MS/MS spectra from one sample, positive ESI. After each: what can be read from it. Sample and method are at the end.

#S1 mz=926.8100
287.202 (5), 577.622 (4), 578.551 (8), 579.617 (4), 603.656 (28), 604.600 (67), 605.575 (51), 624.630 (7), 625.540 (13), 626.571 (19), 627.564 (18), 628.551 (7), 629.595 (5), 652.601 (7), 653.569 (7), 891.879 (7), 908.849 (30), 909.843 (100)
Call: Ion formula probably C59H106NO6+. What was isolated is the M+2 isotope of that ion. Retention time: 27.7 min.

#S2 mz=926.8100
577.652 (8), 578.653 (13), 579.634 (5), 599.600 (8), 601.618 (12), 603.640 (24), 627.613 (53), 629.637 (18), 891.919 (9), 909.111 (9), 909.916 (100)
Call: The ion is C59H106NO6+. What was isolated is the M+2 isotope of that ion. Retention time: 27.9 min.

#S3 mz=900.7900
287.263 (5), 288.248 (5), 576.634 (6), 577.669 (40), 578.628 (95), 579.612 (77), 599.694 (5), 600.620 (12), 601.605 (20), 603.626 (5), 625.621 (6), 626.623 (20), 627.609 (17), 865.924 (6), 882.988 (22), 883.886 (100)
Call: Ion formula probably C57H104NO6+. What was isolated is the M+2 isotope of that ion. Retention time: 27.7 min.

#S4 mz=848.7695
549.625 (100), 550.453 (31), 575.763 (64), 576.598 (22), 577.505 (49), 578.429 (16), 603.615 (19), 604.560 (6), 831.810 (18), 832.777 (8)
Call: Ion formula probably C53H102NO6+. Retention time: 27.7 min.

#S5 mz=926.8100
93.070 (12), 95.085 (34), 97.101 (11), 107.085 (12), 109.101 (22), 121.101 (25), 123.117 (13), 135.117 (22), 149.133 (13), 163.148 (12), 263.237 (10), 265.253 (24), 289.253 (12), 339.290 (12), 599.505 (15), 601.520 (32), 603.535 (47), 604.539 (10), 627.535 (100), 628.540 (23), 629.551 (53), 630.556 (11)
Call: Ion formula probably C59H106NO6+. Retention time: 27.9 min.

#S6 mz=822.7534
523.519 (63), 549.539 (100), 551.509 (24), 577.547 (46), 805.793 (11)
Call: Ion formula probably C51H100NO6+. This scan alone may not settle the call. Retention time: 27.7 min.

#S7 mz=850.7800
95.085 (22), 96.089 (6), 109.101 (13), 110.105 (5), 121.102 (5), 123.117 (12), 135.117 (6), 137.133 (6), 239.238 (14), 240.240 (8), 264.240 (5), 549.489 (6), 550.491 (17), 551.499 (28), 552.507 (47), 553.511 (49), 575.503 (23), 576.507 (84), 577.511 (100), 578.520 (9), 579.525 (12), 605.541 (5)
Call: Ion formula probably C53H102NO6+. What was isolated is the M+2 isotope of that ion. Retention time: 27.9 min.

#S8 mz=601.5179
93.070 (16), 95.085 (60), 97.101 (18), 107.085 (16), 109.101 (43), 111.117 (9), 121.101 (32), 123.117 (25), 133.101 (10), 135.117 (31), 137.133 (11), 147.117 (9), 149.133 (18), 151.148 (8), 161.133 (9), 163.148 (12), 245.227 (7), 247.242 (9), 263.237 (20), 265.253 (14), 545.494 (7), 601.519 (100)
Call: Ion formula probably C39H69O4+. Estimated probability 0.85. Retention time: 27.9 min.

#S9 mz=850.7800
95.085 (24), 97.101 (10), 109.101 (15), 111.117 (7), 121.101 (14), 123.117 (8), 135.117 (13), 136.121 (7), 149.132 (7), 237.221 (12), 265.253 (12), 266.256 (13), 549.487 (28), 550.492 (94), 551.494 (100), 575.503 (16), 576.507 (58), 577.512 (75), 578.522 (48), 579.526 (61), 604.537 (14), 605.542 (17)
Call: By mass alone: 135.117 C10H15+, 121.101 C9H13+, 109.101 C8H13+, 97.101 C7H13+, 95.085 C7H11+. Retention time: 27.7 min.

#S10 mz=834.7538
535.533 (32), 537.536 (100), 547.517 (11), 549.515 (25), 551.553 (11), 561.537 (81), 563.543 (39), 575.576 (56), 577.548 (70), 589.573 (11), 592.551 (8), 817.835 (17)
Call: Ion formula probably C52H100NO6+. Retention time: 27.6 min.

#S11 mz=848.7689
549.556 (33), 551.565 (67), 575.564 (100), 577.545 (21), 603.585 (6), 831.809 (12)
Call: The ion is C53H102NO6+. This scan alone may not settle the call. Estimated probability 0.98. Retention time: 27.8 min.

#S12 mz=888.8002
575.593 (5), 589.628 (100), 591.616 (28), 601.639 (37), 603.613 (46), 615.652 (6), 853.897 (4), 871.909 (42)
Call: Ion formula probably C56H106NO6+. This scan alone may not settle the call. Retention time: 28.0 min.

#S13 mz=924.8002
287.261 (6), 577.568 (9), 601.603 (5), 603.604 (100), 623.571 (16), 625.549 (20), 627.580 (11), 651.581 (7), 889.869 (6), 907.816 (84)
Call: Ion formula probably C59H106NO6+. Retention time: 27.7 min.

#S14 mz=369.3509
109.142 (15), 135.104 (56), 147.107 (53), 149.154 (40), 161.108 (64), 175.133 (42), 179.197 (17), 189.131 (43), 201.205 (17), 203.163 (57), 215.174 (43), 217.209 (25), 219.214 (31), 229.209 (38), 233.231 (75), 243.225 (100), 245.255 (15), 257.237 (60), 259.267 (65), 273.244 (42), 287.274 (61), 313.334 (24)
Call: Ion formula probably C27H45+. This scan alone may not settle the call. Some main peaks are unassigned, so the spectrum may be mixed. Retention time: 28.0 min.

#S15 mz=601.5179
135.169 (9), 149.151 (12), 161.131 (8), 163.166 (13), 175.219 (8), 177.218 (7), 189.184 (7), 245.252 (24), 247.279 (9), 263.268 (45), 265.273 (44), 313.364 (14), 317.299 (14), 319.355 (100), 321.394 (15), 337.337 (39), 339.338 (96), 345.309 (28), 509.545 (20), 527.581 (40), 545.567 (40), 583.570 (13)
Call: Ion formula probably C39H69O4+. This scan alone may not settle the call. Retention time: 27.9 min.

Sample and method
Mass spectrometer: LTQ Velos ETD
Method: LC-MS/MS lipidomics, positive mode
Run type: pooled QC
Title: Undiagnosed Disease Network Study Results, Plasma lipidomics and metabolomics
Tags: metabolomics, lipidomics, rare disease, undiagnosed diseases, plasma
